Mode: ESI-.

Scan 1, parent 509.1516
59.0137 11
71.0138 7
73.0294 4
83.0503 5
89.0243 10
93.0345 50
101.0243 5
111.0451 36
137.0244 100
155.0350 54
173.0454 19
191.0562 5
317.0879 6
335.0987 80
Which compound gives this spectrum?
Fragments: 335.0987 C13H19O10-, 137.0244 C7H5O3-. Ion formula probably C20H29O15-. Likely class: Organooxygen compounds. (p = 0.81). Collision energy 27.5.

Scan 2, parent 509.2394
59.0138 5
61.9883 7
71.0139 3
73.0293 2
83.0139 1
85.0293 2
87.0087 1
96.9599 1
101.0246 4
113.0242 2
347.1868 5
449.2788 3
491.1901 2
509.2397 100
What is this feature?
Losses from the precursor: C6H10O5 to 347.1868. The ion is C26H37O10-. (p = 0.98). Collision energy 27.5.

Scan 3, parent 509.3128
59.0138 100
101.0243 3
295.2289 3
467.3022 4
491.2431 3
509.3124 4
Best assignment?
Peaks explained: 467.3022 C26H43O7-, 59.0138 C2H3O2-. Ion C28H45O8-, likely [M-H]- of C28H46O8; structure open. (p = 0.90). Collision energy 27.5.

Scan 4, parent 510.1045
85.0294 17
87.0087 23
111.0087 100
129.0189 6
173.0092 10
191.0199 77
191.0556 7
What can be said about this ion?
Formula candidates: C25H20NO11- 0.88. Top candidate: [M-H]- of C25H21NO11. If C25H20NO11-: peaks explained: 191.0199 C6H7O7-, 111.0087 C5H3O3-, 87.0087 C3H3O3-, 85.0294 C4H5O2-. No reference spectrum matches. Collision energy 27.5.

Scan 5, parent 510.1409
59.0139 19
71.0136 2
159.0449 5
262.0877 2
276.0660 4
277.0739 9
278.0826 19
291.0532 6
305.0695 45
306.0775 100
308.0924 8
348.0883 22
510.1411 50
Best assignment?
Losses from the precursor: C6H10O5 to 348.0883. Low-mass fragments fit 59.0139 C2H3O2-. Formula candidates: C26H24NO10- 0.83. Top candidate: [M-H]- of C26H25NO10. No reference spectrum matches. Collision energy 27.5.

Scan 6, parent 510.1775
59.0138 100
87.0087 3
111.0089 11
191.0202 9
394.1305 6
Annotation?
Ion formula probably C27H28NO9-. (p = 0.57). Collision energy 27.5.

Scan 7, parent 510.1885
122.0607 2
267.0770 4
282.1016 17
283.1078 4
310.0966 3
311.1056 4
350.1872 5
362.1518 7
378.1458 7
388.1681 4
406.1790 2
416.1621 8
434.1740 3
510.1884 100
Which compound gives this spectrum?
Losses from the precursor: C5H8O4 to 378.1458. No confident formula. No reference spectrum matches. Collision energy 27.5.

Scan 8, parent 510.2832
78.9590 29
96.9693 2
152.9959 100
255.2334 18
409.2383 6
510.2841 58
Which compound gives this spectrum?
Assigned ions: 255.2334 C16H31O2-, 152.9959 C3H6O5P-, 78.9590 O3P-. Ion C23H45NO9P-, likely [M-H]- of C23H46NO9P; structure open. Likely class: Glycerophospholipids. (p = 0.99). Collision energy 27.5.
Ranked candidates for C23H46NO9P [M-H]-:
  CCCCCCCCCCCCCCCC(=O)OCC(O)COP(=O)(O)OC(C)C(N)C(=O)O: 0.21
  CCCCCCCCCCCCCCCC(=O)OCC(O)COP(=O)(O)OCC(NC)C(=O)O (in silico): 0.05
  CCCCCCCCCCCCCC(C)C(=O)OCC(O)COP(=O)(O)OC(C)C(N)C(=O)O: 0.04
  other: 0.70

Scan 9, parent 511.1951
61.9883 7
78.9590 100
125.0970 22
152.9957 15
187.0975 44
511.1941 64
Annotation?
Fragments: 187.0975 C9H15O4-, 152.9957 C3H6O5P-, 125.0970 C8H13O-, 78.9590 O3P-. A weak lead: PA 18:2;O4, C21H37O12P, [M-H]-. (p = 0.93). Collision energy 27.5.

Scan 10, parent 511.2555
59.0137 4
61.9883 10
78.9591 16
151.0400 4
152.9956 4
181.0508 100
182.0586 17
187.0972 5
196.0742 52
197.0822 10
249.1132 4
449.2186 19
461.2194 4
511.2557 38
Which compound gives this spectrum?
Peaks explained: 449.2186 C24H33O8-, 197.0822 C10H13O4-, 181.0508 C9H9O4-. Ion formula probably C26H39O10-. (p = 0.73). Collision energy 27.5.

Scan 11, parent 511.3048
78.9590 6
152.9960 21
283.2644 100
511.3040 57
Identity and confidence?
A weak lead: LPG 18:0, C24H49O9P, [M-H]-. (p = 0.60). Collision energy 27.5.

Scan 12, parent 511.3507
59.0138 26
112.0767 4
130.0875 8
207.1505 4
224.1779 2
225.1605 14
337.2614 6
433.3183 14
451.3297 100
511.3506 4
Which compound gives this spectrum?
Losses from the precursor: C2H4O2 to 451.3297. Ion formula probably C26H47N4O6-. Likely class: Lactams. (p = 0.85). Collision energy 27.5.

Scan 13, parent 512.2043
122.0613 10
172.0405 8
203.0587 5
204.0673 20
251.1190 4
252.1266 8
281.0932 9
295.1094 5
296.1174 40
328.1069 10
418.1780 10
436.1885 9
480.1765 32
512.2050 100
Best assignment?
Low-mass fragments fit 122.0613 C7H8NO-. Formula candidates: C26H30N3O8- 0.25. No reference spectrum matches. Collision energy 27.5.

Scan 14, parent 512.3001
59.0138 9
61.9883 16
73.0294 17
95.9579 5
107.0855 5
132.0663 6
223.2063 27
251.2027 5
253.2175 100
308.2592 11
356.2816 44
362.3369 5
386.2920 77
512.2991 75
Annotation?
Formula candidates: C23H47NO9P- 0.75; C30H42NO6- 0.18. If C23H47NO9P-: peaks explained: 386.2920 C21H40NO5-, 356.2816 C20H38NO4-, 253.2175 C16H29O2-, 223.2063 C15H27O-. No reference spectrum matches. Collision energy 27.5.

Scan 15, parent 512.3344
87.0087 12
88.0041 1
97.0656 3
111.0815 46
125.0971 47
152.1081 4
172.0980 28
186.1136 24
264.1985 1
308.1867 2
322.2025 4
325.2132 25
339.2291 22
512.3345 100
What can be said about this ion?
Low-mass fragments fit 172.0980 C8H14NO3-, 152.1081 C9H14NO-, 125.0971 C8H13O-, 111.0815 C7H11O-, 87.0087 C3H3O3-. Formula candidates: C26H46N3O7- 0.45. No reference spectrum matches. Collision energy 27.5.

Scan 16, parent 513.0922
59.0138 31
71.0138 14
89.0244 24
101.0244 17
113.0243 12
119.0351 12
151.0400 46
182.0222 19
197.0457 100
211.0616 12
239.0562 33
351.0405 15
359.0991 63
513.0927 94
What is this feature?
Losses from the precursor: C6H10O5 to 351.0405. Low-mass fragments fit 119.0351 C4H7O4-, 113.0243 C5H5O3-, 101.0244 C4H5O3-, 89.0244 C3H5O3-, 71.0138 C3H3O2-, 59.0138 C2H3O2-. Formula candidates: C18H25O15S- 0.13. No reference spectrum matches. Collision energy 27.5.

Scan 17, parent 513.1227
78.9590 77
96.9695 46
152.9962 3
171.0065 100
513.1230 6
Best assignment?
Formula candidates: C15H30O17P- 0.65; C26H27O7P2- 0.21. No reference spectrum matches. Collision energy 27.5.

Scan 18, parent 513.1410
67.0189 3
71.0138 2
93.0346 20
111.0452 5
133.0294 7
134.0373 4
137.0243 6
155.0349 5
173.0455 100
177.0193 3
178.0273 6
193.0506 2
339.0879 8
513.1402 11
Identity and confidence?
Ion formula probably C26H25O11-. (p = 0.64). Collision energy 27.5.
Ranked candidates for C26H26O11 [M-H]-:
  Cc1ccc(C=CC(=O)OC2C(O)CC(O)(C(=O)O)CC2OC(=O)C=Cc2ccc(O)c(O)c2)cc1O: 0.35
  Cc1ccc(C=CC(=O)OC2CC(O)(C(=O)O)CC(O)C2OC(=O)C=Cc2ccc(O)c(O)c2)cc1O: 0.09
  COc1ccc(C=CC(=O)OC2CC(O)(C(=O)O)CC(O)C2OC(=O)C=Cc2ccc(O)cc2)cc1O: 0.07
  other: 0.49

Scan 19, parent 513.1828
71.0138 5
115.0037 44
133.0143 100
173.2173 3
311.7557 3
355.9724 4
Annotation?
Formula candidates: C20H33O15- 0.89. If C20H33O15-: fragment formulas: 133.0143 C4H5O5-, 115.0037 C4H3O4-, 71.0138 C3H3O2-. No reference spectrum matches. Collision energy 27.5.

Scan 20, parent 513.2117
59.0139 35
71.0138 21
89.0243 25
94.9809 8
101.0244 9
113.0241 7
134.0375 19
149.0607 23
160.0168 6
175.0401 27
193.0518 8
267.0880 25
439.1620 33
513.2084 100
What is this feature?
Low-mass fragments fit 113.0241 C5H5O3-, 101.0244 C4H5O3-, 89.0243 C3H5O3-, 71.0138 C3H3O2-, 59.0139 C2H3O2-. No confident formula. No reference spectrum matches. Collision energy 27.5.

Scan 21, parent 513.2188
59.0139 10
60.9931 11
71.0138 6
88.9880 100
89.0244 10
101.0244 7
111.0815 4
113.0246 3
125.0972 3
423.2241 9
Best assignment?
Ion formula probably C21H37O14-. (p = 0.58). Collision energy 27.5.

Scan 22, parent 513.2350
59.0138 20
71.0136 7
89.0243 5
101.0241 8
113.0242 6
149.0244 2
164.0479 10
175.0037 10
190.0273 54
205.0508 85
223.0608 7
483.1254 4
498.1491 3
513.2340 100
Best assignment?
Low-mass fragments fit 113.0242 C5H5O3-, 101.0241 C4H5O3-, 89.0243 C3H5O3-, 71.0136 C3H3O2-, 59.0138 C2H3O2-. Formula candidates: C25H37O11- 0.82; C26H33N4O7- 0.12. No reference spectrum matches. Collision energy 27.5.

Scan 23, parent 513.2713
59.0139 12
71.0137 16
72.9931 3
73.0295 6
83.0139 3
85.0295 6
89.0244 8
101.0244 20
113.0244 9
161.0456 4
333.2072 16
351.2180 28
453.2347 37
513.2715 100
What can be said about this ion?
Losses from the precursor: C6H10O5 to 351.2180, C6H12O6 to 333.2072. Ion C26H41O10-, likely [M-H]- of C26H42O10; structure open. (p = 0.83). Collision energy 27.5.

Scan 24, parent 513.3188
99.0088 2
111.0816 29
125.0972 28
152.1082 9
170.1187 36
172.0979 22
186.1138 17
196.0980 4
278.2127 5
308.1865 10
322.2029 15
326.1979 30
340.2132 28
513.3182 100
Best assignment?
Low-mass fragments fit 172.0979 C8H14NO3-, 170.1187 C9H16NO2-, 152.1082 C9H14NO-, 125.0972 C8H13O-, 111.0816 C7H11O-, 99.0088 C4H3O3-. Formula candidates: C26H45N2O8- 0.43. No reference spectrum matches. Collision energy 27.5.

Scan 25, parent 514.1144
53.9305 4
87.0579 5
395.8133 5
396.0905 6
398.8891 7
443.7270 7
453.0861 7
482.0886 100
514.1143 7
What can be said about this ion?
Losses from the precursor: CH4O to 482.0886. Ion formula probably C28H20NO9-. (p = 0.52). Collision energy 27.5.

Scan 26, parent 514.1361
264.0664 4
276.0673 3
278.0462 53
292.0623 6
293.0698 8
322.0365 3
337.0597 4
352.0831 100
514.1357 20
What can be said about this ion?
Losses from the precursor: C6H10O5 to 352.0831. Peaks explained: 352.0831 C19H14NO6-, 292.0623 C17H10NO4-. Ion formula probably C25H24NO11-. (p = 0.68). Collision energy 27.5.

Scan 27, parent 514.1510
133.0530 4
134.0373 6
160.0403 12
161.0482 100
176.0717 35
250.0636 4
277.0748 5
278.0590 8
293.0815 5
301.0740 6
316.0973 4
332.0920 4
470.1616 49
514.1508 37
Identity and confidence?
Losses from the precursor: CO2 to 470.1616. Formula candidates: C29H24NO8- 0.82. Top candidate: [M-H]- of C29H25NO8. If C29H24NO8-: main product ions: 470.1616 C28H24NO6-, 176.0717 C10H10NO2-. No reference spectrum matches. Collision energy 27.5.

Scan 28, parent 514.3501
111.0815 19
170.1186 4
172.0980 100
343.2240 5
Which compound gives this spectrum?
Formula candidates: C26H48N3O7- 0.58. Top candidate: [M-H]- of C26H49N3O7. If C26H48N3O7-: main product ions: 172.0980 C8H14NO3-, 111.0815 C7H11O-. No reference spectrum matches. Collision energy 27.5.

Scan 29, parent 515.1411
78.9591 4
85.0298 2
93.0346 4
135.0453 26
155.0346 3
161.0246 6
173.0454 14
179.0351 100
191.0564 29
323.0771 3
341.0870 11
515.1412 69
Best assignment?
Fragment formulas: 191.0564 C7H11O6-, 179.0351 C9H7O4-, 135.0453 C8H7O2-. [M-H]- of C22H28O14; a weak lead is O=C(C=Cc1ccc(OC2OC(CO)C(O)C(O)C2O)c(O)c1)OC1CC(O)(C(=O)O)CC(O)C1O or something close to it. (p = 0.52). Collision energy 27.5.
Ranked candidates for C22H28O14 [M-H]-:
  O=C(C=Cc1ccc(OC2OC(CO)C(O)C(O)C2O)c(O)c1)OC1CC(O)(C(=O)O)CC(O)C1O: 0.09
  4-O-(4-O-glucopyranosylcaffeoyl)quinic acid, O=C(C=Cc1ccc(OC2OC(CO)C(O)C(O)C2O)c(O)c1)OC1C(O)CC(O)(C(=O)O)CC1O: 0.09
  other: 0.82

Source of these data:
Source given for the study: Coptis chinensis
MS platform: Q Exactive
Study: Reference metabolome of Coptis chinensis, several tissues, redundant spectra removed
